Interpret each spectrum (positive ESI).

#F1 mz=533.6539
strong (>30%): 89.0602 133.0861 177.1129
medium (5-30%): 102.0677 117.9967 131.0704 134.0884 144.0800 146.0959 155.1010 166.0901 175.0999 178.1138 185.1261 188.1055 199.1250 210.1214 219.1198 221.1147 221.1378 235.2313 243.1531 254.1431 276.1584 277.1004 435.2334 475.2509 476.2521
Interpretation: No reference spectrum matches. Formula: undetermined. By mass alone: 146.0959 C10H12N+, 144.0800 C10H10N+, 131.0704 C6H11O3+, 89.0602 C4H9O2+. Observed at 230 s.

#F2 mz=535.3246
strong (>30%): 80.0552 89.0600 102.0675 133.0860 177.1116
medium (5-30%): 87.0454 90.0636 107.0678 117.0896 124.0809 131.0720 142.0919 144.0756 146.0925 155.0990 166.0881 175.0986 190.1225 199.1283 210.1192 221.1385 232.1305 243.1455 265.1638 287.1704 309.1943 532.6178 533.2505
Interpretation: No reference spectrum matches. Formula: undetermined. By mass alone: 144.0756 C5H10N3O2+, 89.0600 C4H9O2+. Observed at 230 s.

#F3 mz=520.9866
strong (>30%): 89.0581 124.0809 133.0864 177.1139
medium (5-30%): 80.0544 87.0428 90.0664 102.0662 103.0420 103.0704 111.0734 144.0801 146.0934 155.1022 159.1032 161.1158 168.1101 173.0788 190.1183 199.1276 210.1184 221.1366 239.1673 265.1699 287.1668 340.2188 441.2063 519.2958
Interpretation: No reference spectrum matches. Formula: undetermined. By mass alone: 144.0801 C10H10N+. Observed at 231 s.

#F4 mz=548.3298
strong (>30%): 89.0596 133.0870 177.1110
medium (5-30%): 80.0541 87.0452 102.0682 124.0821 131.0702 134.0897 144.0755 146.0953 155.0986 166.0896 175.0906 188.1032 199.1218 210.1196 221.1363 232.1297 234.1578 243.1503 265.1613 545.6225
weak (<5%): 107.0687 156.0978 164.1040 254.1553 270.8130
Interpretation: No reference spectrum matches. Formula: undetermined. By mass alone: 146.0953 C10H12N+, 131.0702 C6H11O3+, 89.0596 C4H9O2+. Observed at 231 s.

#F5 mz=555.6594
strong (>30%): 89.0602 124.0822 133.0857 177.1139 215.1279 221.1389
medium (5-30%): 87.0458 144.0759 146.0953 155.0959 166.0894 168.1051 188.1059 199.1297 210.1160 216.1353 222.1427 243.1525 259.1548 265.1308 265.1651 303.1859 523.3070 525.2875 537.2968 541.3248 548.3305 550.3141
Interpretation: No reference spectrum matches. Formula: undetermined. By mass alone: 146.0953 C10H12N+, 144.0759 C5H10N3O2+, 89.0602 C4H9O2+. Observed at 231 s.

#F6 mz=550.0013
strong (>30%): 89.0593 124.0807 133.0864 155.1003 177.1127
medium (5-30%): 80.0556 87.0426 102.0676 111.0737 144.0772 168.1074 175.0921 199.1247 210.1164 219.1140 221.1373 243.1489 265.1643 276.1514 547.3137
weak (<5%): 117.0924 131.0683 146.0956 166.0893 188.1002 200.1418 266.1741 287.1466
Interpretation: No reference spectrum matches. Formula: undetermined. By mass alone: 89.0593 C4H9O2+. Observed at 232 s.

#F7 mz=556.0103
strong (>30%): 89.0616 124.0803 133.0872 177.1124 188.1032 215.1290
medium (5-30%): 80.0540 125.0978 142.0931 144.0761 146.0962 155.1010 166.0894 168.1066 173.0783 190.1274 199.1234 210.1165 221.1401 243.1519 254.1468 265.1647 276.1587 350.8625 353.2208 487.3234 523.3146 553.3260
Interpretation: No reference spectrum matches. Formula: undetermined. By mass alone: 146.0962 C10H12N+, 144.0761 C5H10N3O2+. Observed at 232 s.

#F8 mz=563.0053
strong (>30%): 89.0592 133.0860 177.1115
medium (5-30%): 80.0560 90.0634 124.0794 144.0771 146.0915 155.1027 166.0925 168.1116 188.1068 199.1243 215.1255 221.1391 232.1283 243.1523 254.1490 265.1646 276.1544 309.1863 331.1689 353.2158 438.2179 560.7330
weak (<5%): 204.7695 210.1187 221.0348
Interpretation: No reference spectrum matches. Formula: undetermined. By mass alone: 146.0915 C5H12N3O2+, 89.0592 C4H9O2+. Observed at 232 s.

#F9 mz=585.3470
strong (>30%): 215.1278 [C11H19O4+]
medium (5-30%): 89.0600 [C4H9O2+] 133.0867 166.0933 177.1135 197.1154 216.1312 259.1557 279.8188 303.1816 347.2058 [C17H31O7+] 435.2603 [C21H39O9+] 567.3395 [C27H51O12+ (H2O lost)] 585.3426 [precursor]
weak (<5%): 144.0774 221.1395 254.1446 260.1619 391.2348 523.2981 568.3344 569.3339 577.6800
Interpretation: C27H53O13+; most likely C27H52O13 as [M+H]+. No structure assigned. This scan alone may not settle the call. (p = 0.73). Observed at 233 s.
Chance of each structure for C27H52O13 [M+H]+: O=C(O)CCCCCCCC(=O)OCCOCCOCCOCCOCCOCCOCCOCCOCCO (in silico) (0.07); C#CCOCCOCCOCCOCCOCCOCCOCCOCCOCCOCCOCCOCCO (0.05); other (0.88)

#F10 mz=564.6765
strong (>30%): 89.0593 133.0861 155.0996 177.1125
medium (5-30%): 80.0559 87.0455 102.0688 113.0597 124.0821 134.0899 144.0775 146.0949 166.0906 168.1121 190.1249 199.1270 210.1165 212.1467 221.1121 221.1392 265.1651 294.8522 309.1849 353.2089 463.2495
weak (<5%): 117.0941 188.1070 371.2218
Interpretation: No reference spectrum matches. Formula: undetermined. By mass alone: 168.1121 C8H14N3O+, 113.0597 C6H9O2+, 89.0593 C4H9O2+. Observed at 233 s.

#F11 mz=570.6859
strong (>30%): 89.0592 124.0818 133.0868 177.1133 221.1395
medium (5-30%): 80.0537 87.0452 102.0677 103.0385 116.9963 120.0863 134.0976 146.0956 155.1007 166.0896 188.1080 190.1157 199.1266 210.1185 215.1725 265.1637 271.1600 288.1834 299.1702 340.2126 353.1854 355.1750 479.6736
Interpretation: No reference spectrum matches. Formula: undetermined. By mass alone: 146.0956 C10H12N+, 103.0385 C4H7O3+, 89.0592 C4H9O2+. Observed at 234 s.

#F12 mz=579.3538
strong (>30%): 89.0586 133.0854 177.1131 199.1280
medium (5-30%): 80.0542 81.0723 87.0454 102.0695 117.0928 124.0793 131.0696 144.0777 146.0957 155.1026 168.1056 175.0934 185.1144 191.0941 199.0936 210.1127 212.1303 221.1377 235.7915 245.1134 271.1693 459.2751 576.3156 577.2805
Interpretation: Tentative composition C32H51O9+. This scan alone may not settle the call. Observed at 235 s.

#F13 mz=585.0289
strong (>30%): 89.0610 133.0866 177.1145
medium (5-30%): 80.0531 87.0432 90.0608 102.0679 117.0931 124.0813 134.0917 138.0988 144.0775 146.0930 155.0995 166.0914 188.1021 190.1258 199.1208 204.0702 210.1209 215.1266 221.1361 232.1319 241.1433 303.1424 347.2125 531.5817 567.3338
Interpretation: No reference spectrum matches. Formula: undetermined. By mass alone: 87.0432 C4H7O2+. Observed at 235 s.

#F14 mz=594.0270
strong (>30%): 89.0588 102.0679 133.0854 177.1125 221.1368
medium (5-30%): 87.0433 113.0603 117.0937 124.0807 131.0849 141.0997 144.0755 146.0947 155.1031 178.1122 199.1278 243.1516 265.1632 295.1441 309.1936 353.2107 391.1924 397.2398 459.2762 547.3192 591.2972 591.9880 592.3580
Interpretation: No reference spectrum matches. Formula: undetermined. By mass alone: 144.0755 C5H10N3O2+, 131.0849 C10H11+, 113.0603 C6H9O2+, 89.0588 C4H9O2+, 87.0433 C4H7O2+. Observed at 236 s.

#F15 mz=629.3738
strong (>30%): 215.1266 [C11H19O4+]
medium (5-30%): 87.0436 [C4H7O2+] 89.0611 102.0658 125.1023 127.0728 133.0843 177.1118 178.1159 216.1289 221.1356 259.1518 265.1626 [C12H25O6+] 292.1837 303.1902 307.8615 331.1744 [C16H27O7+] 347.2046 [C17H31O7+] 348.1580 463.2641 479.2852 [C23H43O10+] 611.3638 [C29H55O13+ (H2O lost)] 612.3715 621.6987 623.3434 623.7031 627.3927 629.3716 [precursor]
Interpretation: C29H57O14+; most likely C29H56O14 as [M+H]+. No structure assigned. (p = 0.80). Observed at 236 s.
Chance of each structure for C29H56O14 [M+H]+: C#CCOCCOCCOCCOCCOCCOCCOCCOCCOCCOCCOCCOCCOCCO (0.46); other (0.54)

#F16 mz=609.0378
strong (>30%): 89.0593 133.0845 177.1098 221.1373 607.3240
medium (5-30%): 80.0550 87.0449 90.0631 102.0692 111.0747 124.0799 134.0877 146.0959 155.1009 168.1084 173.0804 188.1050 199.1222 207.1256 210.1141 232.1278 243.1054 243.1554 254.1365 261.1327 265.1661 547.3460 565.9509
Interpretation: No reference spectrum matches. Formula: undetermined. By mass alone: 146.0959 C10H12N+, 89.0593 C4H9O2+, 87.0449 C4H7O2+. Observed at 236 s.

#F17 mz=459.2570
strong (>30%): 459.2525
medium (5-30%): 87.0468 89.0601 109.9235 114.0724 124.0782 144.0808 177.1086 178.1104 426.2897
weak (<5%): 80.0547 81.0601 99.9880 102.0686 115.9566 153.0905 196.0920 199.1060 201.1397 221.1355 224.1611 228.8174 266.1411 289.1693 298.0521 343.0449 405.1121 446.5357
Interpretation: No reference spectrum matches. Formula: undetermined. By mass alone: 144.0808 C10H10N+, 89.0601 C4H9O2+. Observed at 238 s.

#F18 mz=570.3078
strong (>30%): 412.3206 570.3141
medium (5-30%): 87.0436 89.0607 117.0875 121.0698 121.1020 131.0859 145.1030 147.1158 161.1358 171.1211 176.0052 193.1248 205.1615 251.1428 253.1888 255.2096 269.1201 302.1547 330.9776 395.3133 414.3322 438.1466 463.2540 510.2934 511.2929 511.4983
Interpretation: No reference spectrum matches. Formula: undetermined. By mass alone: 147.1158 C11H15+, 131.0859 C10H11+, 87.0436 C4H7O2+. Observed at 238 s.

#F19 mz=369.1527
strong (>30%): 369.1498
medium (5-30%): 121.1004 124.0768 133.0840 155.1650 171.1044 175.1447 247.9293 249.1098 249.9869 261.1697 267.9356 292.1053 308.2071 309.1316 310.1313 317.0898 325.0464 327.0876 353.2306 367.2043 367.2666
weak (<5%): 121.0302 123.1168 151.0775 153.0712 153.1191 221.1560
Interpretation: Tentative composition C16H26NaO8+. Observed at 239 s.

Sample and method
Organism or sample type: Homo sapiens
Mass spectrometer: maXis impact HD
Sample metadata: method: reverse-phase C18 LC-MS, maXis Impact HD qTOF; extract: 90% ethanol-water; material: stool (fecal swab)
Project: American Gut Phase 1 - Metabolomics
Accession: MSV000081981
